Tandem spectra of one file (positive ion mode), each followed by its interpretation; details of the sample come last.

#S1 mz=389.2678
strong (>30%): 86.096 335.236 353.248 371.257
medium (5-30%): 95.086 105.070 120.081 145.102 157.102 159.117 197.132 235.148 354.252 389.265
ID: Mass differences fit H2O to 371.257, 2 H2O to 353.248, 3 H2O to 335.236. Fragments with one fitting formula: 159.117 C12H15+, 157.102 C12H13+, 145.102 C11H13+, 120.081 C8H10N+, 105.070 C8H9+, 95.086 C7H11+, 86.096 C5H12N+. Formula: undetermined. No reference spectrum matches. Observed at 233 s.

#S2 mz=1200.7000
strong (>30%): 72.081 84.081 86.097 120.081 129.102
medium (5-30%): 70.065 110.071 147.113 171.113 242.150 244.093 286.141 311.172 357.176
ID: Fragments with one fitting formula: 147.113 C6H15N2O2+, 129.102 C6H13N2O+, 120.081 C8H10N+, 110.071 C5H8N3+, 86.097 C5H12N+, 84.081 C5H10N+, 72.081 C4H10N+, 70.065 C4H8N+. Formula: undetermined. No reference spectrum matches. Observed at 244 s.

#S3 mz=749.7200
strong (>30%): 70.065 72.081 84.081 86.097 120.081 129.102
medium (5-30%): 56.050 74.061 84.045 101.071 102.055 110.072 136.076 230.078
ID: Fragments with one fitting formula: 136.076 C8H10NO+, 129.102 C6H13N2O+, 120.081 C8H10N+, 102.055 C4H8NO2+, 101.071 C4H9N2O+, 86.097 C5H12N+, 84.081 C5H10N+, 84.045 C4H6NO+, 74.061 C3H8NO+, 72.081 C4H10N+, 70.065 C4H8N+, 56.050 C3H6N+. Formula: undetermined. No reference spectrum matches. Observed at 259 s.

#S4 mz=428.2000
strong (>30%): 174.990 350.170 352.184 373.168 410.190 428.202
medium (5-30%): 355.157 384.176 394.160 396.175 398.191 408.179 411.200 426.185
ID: Mass differences fit H2O to 410.190, CH2O to 398.191, CH4O to 396.175. Formula: undetermined. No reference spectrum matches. Observed at 341 s.

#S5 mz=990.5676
strong (>30%): 70.065 [C4H8N+] 72.081 [C4H10N+] 86.097 [C5H12N+] 227.175 [C12H23N2O2+] 403.199
medium (5-30%): 84.081 [C5H10N+] 110.071 [C5H8N3+] 120.081 [C8H10N+] 129.102 [C6H13N2O+] 136.076 [C8H10NO+] 159.092 [C10H11N2+] 284.139 [C16H18N3O2+] 306.146 326.245 [C17H32N3O3+]
ID: Likely formula C51H75N9O11 ([M+H]+, ion C51H76N9O11+). Observed at 235 s.

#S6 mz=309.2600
strong (>30%): 309.257 [C23H33+ (precursor)]
medium (5-30%): 95.086 [C7H11+] 109.101 [C8H13+] 145.101 [C11H13+] 149.132 [C11H17+] 159.117 [C12H15+] 161.133 [C12H17+] 199.148 [C15H19+] 201.164 [C15H21+] 213.164 [C16H21+ (C7H12 lost)]
weak (<5%): 98.939 121.101 [C9H13+] 147.117 [C11H15+] 235.885
ID: Tentative composition C23H33+. Observed at 307 s.

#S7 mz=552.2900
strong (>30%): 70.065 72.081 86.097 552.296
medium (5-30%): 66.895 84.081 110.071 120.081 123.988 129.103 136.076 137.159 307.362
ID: Fragments with one fitting formula: 136.076 C8H10NO+, 129.103 C6H13N2O+, 120.081 C8H10N+, 110.071 C5H8N3+, 86.097 C5H12N+, 84.081 C5H10N+, 72.081 C4H10N+, 70.065 C4H8N+. Formula: undetermined. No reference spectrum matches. Observed at 248 s.

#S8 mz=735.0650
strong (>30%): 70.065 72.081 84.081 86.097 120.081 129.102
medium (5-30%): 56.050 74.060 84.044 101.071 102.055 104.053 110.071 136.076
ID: Fragments with one fitting formula: 136.076 C8H10NO+, 129.102 C6H13N2O+, 120.081 C8H10N+, 110.071 C5H8N3+, 102.055 C4H8NO2+, 101.071 C4H9N2O+, 86.097 C5H12N+, 84.081 C5H10N+, 84.044 C4H6NO+, 74.060 C3H8NO+, 72.081 C4H10N+, 70.065 C4H8N+, 56.050 C3H6N+. Formula: undetermined. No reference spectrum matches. Observed at 237 s.

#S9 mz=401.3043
strong (>30%): 147.117 [C11H15+] 159.117 [C12H15+] 161.132 [C12H17+] 337.251 [C24H33O+ (C2H8O2 lost)] 383.295 [C26H39O2+ (H2O lost)] 401.306 [C26H41O3+ (precursor)]
medium (5-30%): 81.070 [C6H9+] 95.085 [C7H11+] 101.060 [C5H9O2+] 119.086 [C9H11+] 145.101 [C11H13+] 173.132 [C13H17+] 213.164 [C16H21+] 355.263 [C24H35O2+ (C2H6O lost)]
ID: Tentatively CCOC(=O)CCC(C)C1CCC2C3C(O)C(O)C4CC(O)CCC4(C)C3CCC12C (C26H44O5, [M+H-2H2O]+). Class: Steroids and steroid derivatives. Observed at 329 s.
Ranked candidates: CCOC(=O)CCC(C)C1CCC2C3C(O)C(O)C4CC(O)CCC4(C)C3CCC12C as [M+H-2H2O]+ 56%; CCOC(=O)CCC(C)C1CCC2C3C=CC4=CC(O)CCC4(C)C3CCC12C as [M+H]+ 4%; none of these 40%

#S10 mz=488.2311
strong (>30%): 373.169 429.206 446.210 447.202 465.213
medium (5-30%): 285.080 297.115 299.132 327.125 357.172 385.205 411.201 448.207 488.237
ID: Formula: undetermined. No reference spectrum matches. Observed at 320 s.

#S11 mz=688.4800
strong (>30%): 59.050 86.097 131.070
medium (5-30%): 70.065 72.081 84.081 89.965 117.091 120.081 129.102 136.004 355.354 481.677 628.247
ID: Fragments with one fitting formula: 131.070 C6H11O3+, 129.102 C6H13N2O+, 120.081 C8H10N+, 117.091 C6H13O2+, 86.097 C5H12N+, 84.081 C5H10N+, 72.081 C4H10N+, 70.065 C4H8N+, 59.050 C3H7O+. Formula: undetermined. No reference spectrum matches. Observed at 330 s.

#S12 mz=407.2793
strong (>30%): 353.248 [C24H33O2+ (3 H2O lost)]
medium (5-30%): 93.070 [C7H9+] 95.086 [C7H11+] 133.102 [C10H13+] 135.117 [C10H15+] 151.955 196.803 211.149 [C16H19+] 335.238 [C24H31O+ (H8O4 lost)] 346.736 371.259 [C24H35O3+ (2 H2O lost)] 375.138
ID: Likely formula C24H38O5 ([M+H]+, ion C24H39O5+). Observed at 291 s.
Ranked candidates for C24H38O5 [M+H]+: 3beta,7alpha,12alpha-Trihydroxychol-5-en-24-oic Acid, CC(CCC(=O)O)C1CCC2C3C(O)C=C4CC(O)CCC4(C)C3CC(O)C12C 19%; none of these 81%

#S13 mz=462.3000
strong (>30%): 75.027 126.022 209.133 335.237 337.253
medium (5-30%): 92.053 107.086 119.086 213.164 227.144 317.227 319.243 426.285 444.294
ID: Fragments with one fitting formula: 119.086 C9H11+, 107.086 C8H11+. Formula: undetermined. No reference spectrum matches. Observed at 284 s.

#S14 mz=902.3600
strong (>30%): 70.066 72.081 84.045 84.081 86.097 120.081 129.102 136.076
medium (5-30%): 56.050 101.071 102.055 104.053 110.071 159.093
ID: Fragments with one fitting formula: 136.076 C8H10NO+, 129.102 C6H13N2O+, 120.081 C8H10N+, 110.071 C5H8N3+, 102.055 C4H8NO2+, 101.071 C4H9N2O+, 86.097 C5H12N+, 84.081 C5H10N+, 84.045 C4H6NO+, 72.081 C4H10N+, 70.066 C4H8N+, 56.050 C3H6N+. Formula: undetermined. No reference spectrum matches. Observed at 264 s.

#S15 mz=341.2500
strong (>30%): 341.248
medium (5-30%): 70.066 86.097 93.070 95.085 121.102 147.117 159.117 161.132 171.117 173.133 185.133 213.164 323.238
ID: Fragments with one fitting formula: 173.133 C13H17+, 121.102 C9H13+, 95.085 C7H11+, 93.070 C7H9+, 86.097 C5H12N+, 70.066 C4H8N+. Formula: undetermined. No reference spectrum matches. Observed at 247 s.

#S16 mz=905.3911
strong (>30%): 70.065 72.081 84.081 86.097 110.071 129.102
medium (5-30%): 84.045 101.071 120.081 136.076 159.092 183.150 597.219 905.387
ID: Fragments with one fitting formula: 159.092 C10H11N2+, 136.076 C8H10NO+, 129.102 C6H13N2O+, 120.081 C8H10N+, 110.071 C5H8N3+, 101.071 C4H9N2O+, 86.097 C5H12N+, 84.081 C5H10N+, 84.045 C4H6NO+, 72.081 C4H10N+, 70.065 C4H8N+. Formula: undetermined. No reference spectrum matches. Observed at 234 s.

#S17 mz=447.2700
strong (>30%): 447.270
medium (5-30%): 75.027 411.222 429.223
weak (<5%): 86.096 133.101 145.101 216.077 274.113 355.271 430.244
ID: Mass differences fit NH3 to 430.244. Fragments with one fitting formula: 145.101 C11H13+, 133.101 C10H13+, 86.096 C5H12N+. Formula: undetermined. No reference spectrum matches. Observed at 271 s.

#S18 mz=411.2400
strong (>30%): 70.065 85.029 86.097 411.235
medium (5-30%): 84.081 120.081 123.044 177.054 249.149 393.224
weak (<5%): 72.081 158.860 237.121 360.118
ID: Fragments with one fitting formula: 123.044 C7H7O2+, 120.081 C8H10N+, 86.097 C5H12N+, 85.029 C4H5O2+, 84.081 C5H10N+, 72.081 C4H10N+, 70.065 C4H8N+. Ranked ion formulas (unconfirmed): C23H31N4O3+ 0.12. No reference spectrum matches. Observed at 224 s.

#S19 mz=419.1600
strong (>30%): 419.161 [C19H28N2NaO5S+ (precursor)]
medium (5-30%): 70.065 [C4H8N+] 86.097 [C5H12N+] 289.098 [C13H18N2NaO2S+]
weak (<5%): 72.081 [C4H10N+] 110.071 120.081 [C8H10N+] 294.137 [C12H24NO5S+] 345.090 401.149
ID: Likely formula C19H28N2O5S ([M+Na]+, ion C19H28N2NaO5S+). This scan alone may not settle the call. Observed at 228 s.
Ranked candidates for C19H28N2O5S [M+Na]+: CC(C)(CO)C(O)C(=O)NCCC(=O)NCCSC(=O)Cc1ccccc1 (in silico) 17%; none of these 83%

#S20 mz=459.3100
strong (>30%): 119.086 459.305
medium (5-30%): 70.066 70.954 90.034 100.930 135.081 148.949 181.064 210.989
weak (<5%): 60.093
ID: Fragments with one fitting formula: 135.081 C9H11O+, 119.086 C9H11+, 90.034 C6H4N+, 70.066 C4H8N+. Formula: undetermined. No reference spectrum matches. Observed at 336 s.

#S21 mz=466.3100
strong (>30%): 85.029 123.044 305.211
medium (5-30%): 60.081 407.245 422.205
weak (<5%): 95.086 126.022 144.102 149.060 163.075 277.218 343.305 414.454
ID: Fragments with one fitting formula: 123.044 C7H7O2+, 85.029 C4H5O2+, 60.081 C3H10N+. Ranked ion formulas (unconfirmed): C25H44N3O3S+ 0.38. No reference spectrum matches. Observed at 281 s.

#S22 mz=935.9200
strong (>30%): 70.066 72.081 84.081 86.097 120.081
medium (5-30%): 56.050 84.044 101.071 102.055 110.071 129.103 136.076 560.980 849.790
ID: Fragments with one fitting formula: 136.076 C8H10NO+, 129.103 C6H13N2O+, 120.081 C8H10N+, 110.071 C5H8N3+, 102.055 C4H8NO2+, 101.071 C4H9N2O+, 86.097 C5H12N+, 84.081 C5H10N+, 84.044 C4H6NO+, 72.081 C4H10N+, 70.066 C4H8N+, 56.050 C3H6N+. Formula: undetermined. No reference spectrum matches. Observed at 264 s.

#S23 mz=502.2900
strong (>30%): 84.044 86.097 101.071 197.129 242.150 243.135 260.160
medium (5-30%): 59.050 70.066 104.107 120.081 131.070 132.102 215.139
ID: Fragments with one fitting formula: 132.102 C6H14NO2+, 131.070 C6H11O3+, 120.081 C8H10N+, 104.107 C5H14NO+, 101.071 C4H9N2O+, 86.097 C5H12N+, 84.044 C4H6NO+, 70.066 C4H8N+, 59.050 C3H7O+. Formula: undetermined. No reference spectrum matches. Observed at 259 s.

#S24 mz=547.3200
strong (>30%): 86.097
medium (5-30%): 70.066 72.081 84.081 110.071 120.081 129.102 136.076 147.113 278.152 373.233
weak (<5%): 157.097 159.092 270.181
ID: Fragments with one fitting formula: 147.113 C6H15N2O2+, 136.076 C8H10NO+, 129.102 C6H13N2O+, 120.081 C8H10N+, 110.071 C5H8N3+, 86.097 C5H12N+, 84.081 C5H10N+, 72.081 C4H10N+, 70.066 C4H8N+. Ranked ion formulas (unconfirmed): C30H47N2O5S+ 0.46. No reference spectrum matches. Observed at 245 s.

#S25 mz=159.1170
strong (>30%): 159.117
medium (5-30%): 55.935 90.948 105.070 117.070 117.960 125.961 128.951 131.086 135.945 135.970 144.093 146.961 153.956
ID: Ion formula C12H15+; adduct and structure open. This scan alone may not settle the call. Observed at 279 s.

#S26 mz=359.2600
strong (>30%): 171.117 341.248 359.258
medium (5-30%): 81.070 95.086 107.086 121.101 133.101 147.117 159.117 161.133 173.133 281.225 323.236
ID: Fragments with one fitting formula: 173.133 C13H17+, 171.117 C13H15+, 161.133 C12H17+, 159.117 C12H15+, 147.117 C11H15+, 133.101 C10H13+, 121.101 C9H13+, 107.086 C8H11+, 95.086 C7H11+, 81.070 C6H9+. Formula: undetermined. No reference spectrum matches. Observed at 244 s.

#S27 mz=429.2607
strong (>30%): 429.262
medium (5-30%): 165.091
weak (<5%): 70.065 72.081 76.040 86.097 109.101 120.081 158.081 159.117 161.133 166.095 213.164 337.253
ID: Fragments with one fitting formula: 161.133 C12H17+, 159.117 C12H15+, 120.081 C8H10N+, 86.097 C5H12N+, 76.040 C2H6NO2+, 72.081 C4H10N+, 70.065 C4H8N+. Ranked ion formulas (unconfirmed): C21H37N2O7+ 0.14. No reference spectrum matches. Observed at 246 s.

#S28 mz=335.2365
strong (>30%): 335.237 [C24H31O+ (precursor)]
medium (5-30%): 159.117 [C12H15+] 209.133 [C16H17+] 211.148 [C16H19+] 279.174 [C20H23O+ (C4H8 lost)] 317.180 317.228 [C24H29+ (H2O lost)]
weak (<5%): 95.086 [C7H11+] 109.102 [C8H13+] 157.101 [C12H13+] 171.118 [C13H15+] 223.150 235.148 [C18H19+] 277.195 [C21H25+ (C3H6O lost)]
ID: Tentative composition C24H31O+. Observed at 288 s.

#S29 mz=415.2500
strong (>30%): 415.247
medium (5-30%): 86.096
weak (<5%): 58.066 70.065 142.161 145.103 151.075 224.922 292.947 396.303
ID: Fragments with one fitting formula: 86.096 C5H12N+, 70.065 C4H8N+, 58.066 C3H8N+. Formula: undetermined. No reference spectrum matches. Observed at 252 s.

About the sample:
Organism: Mus musculus
Mass spectrometer: Q Exactive
Preparation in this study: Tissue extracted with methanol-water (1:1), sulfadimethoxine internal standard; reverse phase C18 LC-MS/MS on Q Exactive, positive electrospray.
Extract: methanol-water (1:1)
Method: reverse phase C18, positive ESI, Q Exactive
Data set: ABX 3D Mouse Plates 1-16
Keywords: 3DMouse
